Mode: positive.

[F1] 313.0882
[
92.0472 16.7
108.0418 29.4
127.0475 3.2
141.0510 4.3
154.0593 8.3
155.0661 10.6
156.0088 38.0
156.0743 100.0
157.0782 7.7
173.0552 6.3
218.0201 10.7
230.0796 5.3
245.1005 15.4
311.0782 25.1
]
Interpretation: [M+H]+ of C12H14N4O4S; a weak lead is Sulfadimethoxine, COc1cc(NS(=O)(=O)c2ccc(N)cc2)nc(OC)n1 or something close to it. What was isolated is the M+2 isotope of that ion. Estimated probability 0.53. Retention 3.8 min.

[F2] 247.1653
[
83.0582 3.9
107.0578 12.2 C6H7N2+
124.0851 100.0 C6H10N3+
125.0857 4.0
148.0842 24.5 C8H10N3+
165.1125 7.5 C8H13N4+
]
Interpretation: Best ion formula, uncertain: C12H19N6+. Estimated probability 0.74. Retention 8.7 min.

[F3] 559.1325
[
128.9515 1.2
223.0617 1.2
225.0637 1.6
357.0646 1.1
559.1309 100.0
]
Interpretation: Likely siloxane background ion. This scan alone may not settle the call. Estimated probability 0.93. Retention 8.4 min.

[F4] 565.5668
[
184.8845 8.6
242.8459 6.6
281.2946 18.1 C18H37N2+
282.2765 93.5 C18H36NO+
283.2779 20.8
299.3070 16.1
300.3085 10.7
309.3198 22.7 C20H41N2+
310.3102 100.0 C20H40NO+
311.3149 26.6
327.3339 39.0 C20H43N2O+
329.3446 6.6
563.3849 14.8
565.5621 10.4 C36H73N2O2+ (precursor)
]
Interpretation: [M+H]+ of C36H72N2O2; probably N-[2-(hexadecanoylamino)ethyl]octadecanamide, CCCCCCCCCCCCCCCCCC(=O)NCCNC(=O)CCCCCCCCCCCCCCC or a near isomer. Estimated probability 0.72. Retention 9.7 min.
Possible structures for C36H72N2O2 [M+H]+ (probability): 0.72 N-[2-(hexadecanoylamino)ethyl]octadecanamide, CCCCCCCCCCCCCCCCCC(=O)NCCNC(=O)CCCCCCCCCCCCCCC; 0.28 something else

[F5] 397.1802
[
148.0730 10.9 C9H10NO+
163.0977 3.1
164.1045 3.4
176.1047 11.9 C11H14NO+
188.1055 4.3 C12H14NO+
190.1174 4.2
192.1027 3.7
192.1352 23.4 C12H18NO+
216.1362 8.7 C14H18NO+
217.1395 4.2
234.1471 100.0
235.1496 15.7
]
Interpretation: Best ion formula, uncertain: C19H29N2O5S+. Estimated probability 0.56. Retention 3.6 min.

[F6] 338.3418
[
83.0837 63.2 C6H11+
93.0671 50.3 C7H9+
95.0831 59.2 C7H11+
97.0627 42.8 C6H9O+
97.0994 92.0 C7H13+
100.0729 45.2 C5H10NO+
107.0831 43.4 C8H11+
114.0892 49.8 C6H12NO+
121.0990 68.0 C9H13+
128.1045 36.7 C7H14NO+
135.1151 100.0 C10H15+
149.1310 52.4 C11H17+
321.3127 38.1 C22H41O+
338.3385 56.9 C22H44NO+ (precursor)
]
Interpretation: C22H44NO+; most likely C22H43NO as [M+H]+. No structure assigned. Class: Fatty Acyls. Estimated probability 0.97. Retention 10.3 min.

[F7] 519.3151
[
461.3087 15.4 C24H45O8+
462.3131 4.5
519.3135 100.0 C24H48NaO10+ (precursor)
]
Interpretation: [M+Na]+ of C24H48O10; best candidate, uncertain: CCCCCCCCOCCOCCOCCOCCOCCOCCOCCOCC(=O)O. Class: Carboxylic acids and derivatives. Estimated probability 0.60. Retention 5.9 min.
Possible structures for C24H48O10 [M+Na]+ (probability): 0.60 CCCCCCCCOCCOCCOCCOCCOCCOCCOCCOCC(=O)O; 0.40 something else

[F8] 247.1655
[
107.0582 8.1 C6H7N2+
116.9655 15.7
124.0841 100.0 C6H10N3+
148.0843 14.9 C8H10N3+
165.1115 14.0 C8H13N4+
174.1163 4.5
185.1250 5.9
189.1128 5.0 C10H13N4+
]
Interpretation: Best ion formula, uncertain: C12H19N6+. Estimated probability 0.74. Retention 7.7 min.

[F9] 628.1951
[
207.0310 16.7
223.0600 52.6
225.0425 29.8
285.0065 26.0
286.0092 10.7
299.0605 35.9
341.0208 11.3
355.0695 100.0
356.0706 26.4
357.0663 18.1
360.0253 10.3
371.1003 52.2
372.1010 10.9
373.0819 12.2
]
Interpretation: Likely siloxane background ion. Estimated probability 0.95. Retention 9.0 min.

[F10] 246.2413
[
84.9576 7.1
88.0733 4.8
102.0897 7.6
106.0849 10.5
124.0856 18.1
131.0001 4.2
132.9582 5.1
174.9992 5.1
202.2149 4.0 C12H28NO+
228.2288 14.0 C14H30NO+
246.2401 100.0 C14H32NO2+ (precursor)
]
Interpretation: Composition C14H32NO2+; not identified further. Estimated probability 1.00. Retention 4.5 min.

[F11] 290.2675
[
84.9576 6.8
88.0734 18.7 C4H10NO+
118.0814 5.5
122.0779 8.0
171.1118 5.6
206.9218 5.1
242.2449 100.0 C15H32NO+
243.2508 18.9
290.2675 33.0 C16H36NO3+ (precursor)
]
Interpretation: C16H36NO3+; most likely C16H35NO3 as [M+H]+. No structure assigned. Estimated probability 0.81. Retention 5.3 min.
Possible structures for C16H35NO3 [M+H]+ (probability): 0.46 N,N-bis(2-hydroxyethyl)dodecan-1-amine oxide, CCCCCCCCCCCC[N+]([O-])(CCO)CCO; 0.54 something else

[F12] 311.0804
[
92.0473 22.4 C6H6N+ (piece *c1ccc(N)cc1)
108.0422 35.5 C6H6NO+
127.0479 3.7
141.0505 3.9
154.0583 9.8 C6H8N3O2+ (piece *Nc1cc(OC)nc(OC)n1)
155.0665 6.6
156.0091 40.5 C6H6NO2S+ (piece *S(=O)(=O)c1ccc(N)cc1)
156.0744 100.0 C6H10N3O2+ (piece *Nc1cc(OC)nc(OC)n1)
157.0773 7.3
173.0562 7.8
218.0210 9.3 C6H8N3O4S+ (piece *S(=O)(=O)Nc1cc(OC)nc(OC)n1)
230.0776 5.5
245.1011 12.9 C12H13N4O2+
311.0791 18.7 C12H15N4O4S+ (precursor)
]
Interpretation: [M+H]+ of C12H14N4O4S, probably Sulfadimethoxine, COc1cc(NS(=O)(=O)c2ccc(N)cc2)nc(OC)n1. Class: Benzene and substituted derivatives. Estimated probability 0.79. Retention 3.9 min.
Possible structures for C12H14N4O4S [M+H]+ (probability): 0.79 Sulfadimethoxine, COc1cc(NS(=O)(=O)c2ccc(N)cc2)nc(OC)n1; 0.09 sulphamoprine, COc1cc(OC)nc(NS(=O)(=O)c2ccc(N)cc2)n1; 0.05 Sulfadoxine, COc1ncnc(NS(=O)(=O)c2ccc(N)cc2)c1OC; 0.07 something else

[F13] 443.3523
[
95.0867 34.6
119.0839 38.4 C9H11+
121.0993 36.7 C9H13+
133.0980 40.3 C10H13+
147.1157 65.2 C11H15+
149.1290 56.4 C11H17+
161.1315 52.1 C12H17+
175.1444 35.5 C13H19+
187.1436 35.1
189.1602 58.8 C14H21+
203.1769 40.7 C15H23+
231.1718 33.6 C16H23O+
249.1862 100.0
425.3322 41.2 C29H45O2+
]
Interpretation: Best ion formula, uncertain: C29H47O3+. Estimated probability 0.84. Retention 6.5 min.

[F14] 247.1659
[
83.0600 4.6 C4H7N2+
100.9696 5.0
107.0572 7.7
116.9637 4.4
124.0849 100.0 C6H10N3+
125.0882 6.9
148.0837 23.6 C8H10N3+
165.1116 14.8 C8H13N4+
189.1162 4.2
206.1362 4.5 C10H16N5+
207.1306 3.4
]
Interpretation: Best ion formula, uncertain: C12H19N6+. Estimated probability 0.74. Retention 8.3 min.

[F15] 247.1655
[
83.0591 4.4 C4H7N2+
107.0577 8.1 C6H7N2+
124.0851 100.0 C6H10N3+
125.0860 4.5
128.9617 4.2
135.9675 11.8
145.9628 4.7
148.0858 23.5 C8H10N3+
165.1126 5.5 C8H13N4+
194.8671 4.8
212.8777 4.0
230.8851 3.8
232.8695 3.2
]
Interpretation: Best ion formula, uncertain: C12H19N6+. Estimated probability 0.74. Retention 10.3 min.

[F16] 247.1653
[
83.0577 3.6
107.0584 12.8 C6H7N2+
124.0850 100.0 C6H10N3+
125.0879 3.1
148.0850 22.5 C8H10N3+
165.1118 4.8 C8H13N4+
]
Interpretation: Best ion formula, uncertain: C12H19N6+. Estimated probability 0.74. Retention 9.3 min.

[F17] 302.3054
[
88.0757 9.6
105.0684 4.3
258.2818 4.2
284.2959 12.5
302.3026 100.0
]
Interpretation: C18H40NO2+; most likely C18H39NO2 as [M+H]+. No structure assigned. Retention 5.9 min.

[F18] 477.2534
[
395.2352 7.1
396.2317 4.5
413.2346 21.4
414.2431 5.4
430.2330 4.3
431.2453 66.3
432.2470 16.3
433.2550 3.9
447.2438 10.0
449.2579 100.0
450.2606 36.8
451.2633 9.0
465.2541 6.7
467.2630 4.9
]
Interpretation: Losses from the precursor: CH2O2 to 431.2453, CH2O2 + H2O to 413.2346. Formula: undetermined. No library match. Retention 5.4 min.

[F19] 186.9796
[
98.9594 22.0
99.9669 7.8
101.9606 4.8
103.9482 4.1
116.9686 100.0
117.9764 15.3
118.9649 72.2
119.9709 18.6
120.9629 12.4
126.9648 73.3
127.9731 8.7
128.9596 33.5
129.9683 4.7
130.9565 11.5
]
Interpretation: Likely inorganic or metal-containing ion. Estimated probability 0.80. Retention 10.7 min.

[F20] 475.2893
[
119.0848 1.3 C9H11+
417.2818 18.8
418.2835 6.0
475.2866 100.0 C22H44NaO9+ (precursor)
]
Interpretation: C22H44NaO9+; most likely C22H44O9 as [M+Na]+. No structure assigned. This scan alone may not settle the call. Estimated probability 0.76. Retention 5.8 min.
Possible structures for C22H44O9 [M+Na]+ (probability): 0.33 CCCCCCCCOCCOCCOCCOCCOCCOCCOCC(=O)O; 0.67 something else

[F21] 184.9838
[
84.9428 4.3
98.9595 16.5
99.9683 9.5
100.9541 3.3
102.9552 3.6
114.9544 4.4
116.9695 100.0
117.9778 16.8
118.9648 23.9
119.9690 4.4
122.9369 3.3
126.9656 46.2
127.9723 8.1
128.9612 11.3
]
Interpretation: Likely inorganic or metal-containing ion. Estimated probability 0.80. Retention 10.7 min.

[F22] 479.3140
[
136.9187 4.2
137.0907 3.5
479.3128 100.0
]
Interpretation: Composition C29H44NaO4+; not identified further. This ion alone may not settle the call. Retention 6.3 min.

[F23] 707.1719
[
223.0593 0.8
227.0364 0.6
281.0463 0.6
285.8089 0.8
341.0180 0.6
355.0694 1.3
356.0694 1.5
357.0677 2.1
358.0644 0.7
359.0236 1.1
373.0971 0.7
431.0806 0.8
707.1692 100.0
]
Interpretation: Likely siloxane background ion. This scan alone may not settle the call. Estimated probability 0.93. Retention 9.5 min.

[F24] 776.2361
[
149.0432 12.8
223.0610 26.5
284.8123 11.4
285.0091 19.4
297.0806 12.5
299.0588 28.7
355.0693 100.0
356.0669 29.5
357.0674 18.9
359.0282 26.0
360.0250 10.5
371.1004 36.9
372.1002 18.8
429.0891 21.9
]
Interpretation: Likely siloxane background ion. Estimated probability 0.95. Retention 10.0 min.

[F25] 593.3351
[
343.1639 56.8
344.1711 100.0 C22H22N3O+
345.1756 22.0
468.2484 22.9
469.2544 18.4 C28H37O6+
470.2590 6.3
593.3323 38.4 C33H45N4O6+ (precursor)
]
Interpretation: C33H45N4O6+; most likely C33H44N4O6 as [M+H]+. No structure assigned. Estimated probability 0.88. Retention 4.1 min.
Possible structures for C33H44N4O6 [M+H]+ (probability): 0.12 CCC1=C(C)C(=O)NC1CC1=NC(=Cc2[nH]c(CC3NC(=O)C(CC)C3C)c(C)c2CCC(=O)O)C(CCC(=O)O)=C1C (in silico); 0.04 CCC=C(C)C(Cc1[nH]c(C=C2N=C(CC3NC(=O)C(C)=C3CC)C(C)=C2CCC(=O)O)c(CCC(=O)O)c1C)NC=O; 0.84 something else

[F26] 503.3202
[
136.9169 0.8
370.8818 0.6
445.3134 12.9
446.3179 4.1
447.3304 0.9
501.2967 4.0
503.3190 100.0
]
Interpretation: Best ion formula, uncertain: C24H48NaO9+. Estimated probability 0.59. Retention 6.6 min.
Possible structures for C24H48O9 [M+Na]+ (probability): 0.43 CCCCCCCCCCOCCOCCOCCOCCOCCOCCOCC(=O)O; 0.57 something else

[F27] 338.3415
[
81.0677 46.9 C6H9+
83.0831 99.8 C6H11+
93.0685 66.0 C7H9+
95.0835 87.5 C7H11+
97.0621 46.3 C6H9O+
97.0990 100.0 C7H13+
100.0735 67.7 C5H10NO+
107.0831 53.0 C8H11+
111.1151 43.7 C8H15+
114.0893 57.7 C6H12NO+
121.0987 81.0 C9H13+
135.1146 85.1 C10H15+
149.1302 82.3 C11H17+
338.3404 74.0 C22H44NO+ (precursor)
]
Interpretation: C22H44NO+; most likely C22H43NO as [M+H]+. No structure assigned. Class: Fatty Acyls. Estimated probability 0.95. Retention 9.7 min.

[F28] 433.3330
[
119.0825 6.9 C9H11+
147.1153 7.9 C11H15+
159.1130 9.0
161.1304 11.8 C12H17+
255.2092 79.9 C19H27+
256.2127 19.3
273.2189 100.0 C19H29O+
274.2205 21.5
415.3209 28.4
416.3185 12.2
]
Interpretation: [M+H]+ of C27H44O4; a weak lead is Barbourgenin, CC1C2C(CC3C4CCC5CC(O)CCC5(C)C4CCC32C)OC12CCC(CO)CO2 or something close to it. Estimated probability 0.50. Retention 7.0 min.

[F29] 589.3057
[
299.1366 32.1
300.1429 4.9
346.1887 3.5
348.2054 6.1
405.2038 3.1
406.2096 8.9
421.2345 4.4
464.2167 22.1
465.2202 26.9 C28H33O6+
466.2314 100.0
467.2339 21.7
468.2430 4.9
589.3073 8.4
]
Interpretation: C33H41N4O6+; most likely C33H40N4O6 as [M+H]+. No structure assigned. Estimated probability 0.83. Retention 4.6 min.
Possible structures for C33H40N4O6 [M+H]+ (probability): 0.13 CC=C1C(=CC2=NC(=Cc3[nH]c(CC4NC(=O)C(CC)=C4C)c(C)c3CCC(=O)O)C(CCC(=O)O)=C2C)NC(=O)C1C (in silico); 0.87 something else

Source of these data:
Sample origin: Mus musculus
Mass spectrometer: maXis
Sample metadata: material: feces; genotype: TH-Cre; time: day 9 of C21; treatment: activating DREADD virus with C21
Tags: mouse, enteric nervous system
MassIVE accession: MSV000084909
